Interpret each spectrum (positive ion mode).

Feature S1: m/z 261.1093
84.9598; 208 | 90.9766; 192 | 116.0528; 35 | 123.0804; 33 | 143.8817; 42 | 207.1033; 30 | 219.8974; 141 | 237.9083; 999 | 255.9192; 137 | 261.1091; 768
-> The ion is C13H18NaO4+. Another ion of the same compound would help confirm this. Much of the strong signal is not assigned to this ion. Elutes at 8.1 min.

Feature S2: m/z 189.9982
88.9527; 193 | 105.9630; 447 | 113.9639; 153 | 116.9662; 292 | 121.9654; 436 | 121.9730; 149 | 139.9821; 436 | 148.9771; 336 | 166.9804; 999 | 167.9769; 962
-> Likely inorganic or metal-containing ion. Confidence 0.80. Elutes at 7.9 min.

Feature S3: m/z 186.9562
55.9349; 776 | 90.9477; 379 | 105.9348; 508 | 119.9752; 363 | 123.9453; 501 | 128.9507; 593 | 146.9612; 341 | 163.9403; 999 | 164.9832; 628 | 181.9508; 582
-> Likely inorganic or metal-containing ion. Confidence 0.80. Elutes at 8.0 min.

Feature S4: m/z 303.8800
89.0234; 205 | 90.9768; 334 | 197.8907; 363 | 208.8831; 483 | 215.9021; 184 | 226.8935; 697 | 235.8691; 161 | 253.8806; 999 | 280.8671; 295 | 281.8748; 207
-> Likely inorganic or metal-containing ion. Confidence 0.80. Elutes at 8.0 min.

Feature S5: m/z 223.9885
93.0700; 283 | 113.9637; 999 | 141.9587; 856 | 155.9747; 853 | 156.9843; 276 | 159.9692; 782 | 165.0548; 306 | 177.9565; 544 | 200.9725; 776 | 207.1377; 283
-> Likely inorganic or metal-containing ion. Confidence 0.80. Elutes at 8.1 min.

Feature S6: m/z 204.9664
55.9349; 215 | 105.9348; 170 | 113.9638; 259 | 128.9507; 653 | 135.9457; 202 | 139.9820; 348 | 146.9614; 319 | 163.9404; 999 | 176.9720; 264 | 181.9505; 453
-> Likely inorganic or metal-containing ion. Confidence 0.80. Elutes at 8.0 min.

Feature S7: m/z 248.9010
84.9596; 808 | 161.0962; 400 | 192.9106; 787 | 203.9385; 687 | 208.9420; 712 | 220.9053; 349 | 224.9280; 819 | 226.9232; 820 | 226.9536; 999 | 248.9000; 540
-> Likely inorganic or metal-containing ion. Confidence 0.80. Elutes at 8.1 min.

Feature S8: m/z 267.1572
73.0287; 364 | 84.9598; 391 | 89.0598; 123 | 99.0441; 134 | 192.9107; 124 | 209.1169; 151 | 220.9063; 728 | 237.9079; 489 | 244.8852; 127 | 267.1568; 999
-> Low-mass fragments fit 89.0598 C4H9O2+, 73.0287 C3H5O2+. Often a marker: 89.0598 (polyethylene glycol unit); isomers are possible. Elutes at 8.1 min.

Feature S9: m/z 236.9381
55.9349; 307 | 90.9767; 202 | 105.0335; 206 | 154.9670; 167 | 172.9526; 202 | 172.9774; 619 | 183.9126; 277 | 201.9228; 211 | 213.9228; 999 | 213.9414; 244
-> Likely inorganic or metal-containing ion. Confidence 0.80. Elutes at 7.9 min.

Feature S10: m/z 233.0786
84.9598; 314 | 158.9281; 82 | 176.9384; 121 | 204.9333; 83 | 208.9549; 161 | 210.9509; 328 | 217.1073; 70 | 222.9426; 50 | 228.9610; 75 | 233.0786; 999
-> The ion is C11H14NaO4+. Another ion of the same compound would help confirm this. Elutes at 8.0 min.

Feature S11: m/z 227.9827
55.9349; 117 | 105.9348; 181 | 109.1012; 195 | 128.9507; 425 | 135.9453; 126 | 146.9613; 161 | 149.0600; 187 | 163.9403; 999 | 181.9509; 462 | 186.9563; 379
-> Likely inorganic or metal-containing ion. Confidence 0.80. Elutes at 8.1 min.

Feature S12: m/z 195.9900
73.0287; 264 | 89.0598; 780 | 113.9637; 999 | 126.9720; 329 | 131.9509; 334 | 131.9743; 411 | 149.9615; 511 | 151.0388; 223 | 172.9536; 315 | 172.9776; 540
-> Likely inorganic or metal-containing ion. Confidence 0.80. Elutes at 8.1 min.

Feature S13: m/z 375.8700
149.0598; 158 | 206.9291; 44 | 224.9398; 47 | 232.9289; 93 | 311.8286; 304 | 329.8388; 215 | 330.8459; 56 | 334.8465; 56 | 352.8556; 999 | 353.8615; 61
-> Likely inorganic or metal-containing ion. Confidence 0.80. Elutes at 7.9 min.

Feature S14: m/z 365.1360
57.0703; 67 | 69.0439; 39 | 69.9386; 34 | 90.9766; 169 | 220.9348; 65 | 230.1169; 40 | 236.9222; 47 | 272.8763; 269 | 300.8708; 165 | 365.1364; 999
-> Tentative composition C20H22NaO5+. Another ion of the same compound would help confirm this. Elutes at 7.9 min.

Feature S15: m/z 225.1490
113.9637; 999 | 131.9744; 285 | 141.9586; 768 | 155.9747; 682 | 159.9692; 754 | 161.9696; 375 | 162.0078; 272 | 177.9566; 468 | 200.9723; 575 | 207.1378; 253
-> The ion is C13H21O3+. A better scan would help confirm this. Much of the strong signal is not assigned to this ion. Elutes at 8.1 min.

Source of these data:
Source: Homo sapiens
MS platform: Q Exactive
Study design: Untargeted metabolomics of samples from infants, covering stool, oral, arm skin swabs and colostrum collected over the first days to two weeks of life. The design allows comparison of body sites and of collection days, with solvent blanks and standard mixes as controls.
Time: day 3
Material: arm skin swab
Extract: ethanol-water (9:1)
Method: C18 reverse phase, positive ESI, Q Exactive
